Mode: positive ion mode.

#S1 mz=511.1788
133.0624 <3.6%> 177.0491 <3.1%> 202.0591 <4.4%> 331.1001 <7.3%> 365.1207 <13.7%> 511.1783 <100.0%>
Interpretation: Ion C22H32NaO12+, likely [M+Na]+ of C22H32O12; structure open. Confidence 0.76. It comes off at 172 s.
Annotated peaks: 511.1783 C22H32NaO12+ precursor | 365.1207 C16H22NaO8+ (C6H10O4 lost) | 331.1001 C12H20NaO9+ (C10H12O3 lost) | 202.0591 C10H11NaO3+• | 133.0624 C7H10NaO+
Candidates for C22H32O12 [M+Na]+, with the chance of each: C=CCc1cc(OC)c(O)c(OC2OC(COC3OC(C)C(O)C(O)C3O)C(O)C(O)C2O)c1: 0.11 | COc1cc(C=CCO)ccc1OC1OC(COC2OC(C)C(O)C(O)C2O)C(O)C(O)C1O: 0.03 | something else: 0.86

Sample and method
Source given for the study: food metagenome
MS platform: maXis
Preparation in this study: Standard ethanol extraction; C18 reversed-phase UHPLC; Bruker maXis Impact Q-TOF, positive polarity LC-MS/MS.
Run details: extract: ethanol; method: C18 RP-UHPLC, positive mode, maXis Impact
Data set: GFOP - Food - Plate12 fruit vegetable
MassIVE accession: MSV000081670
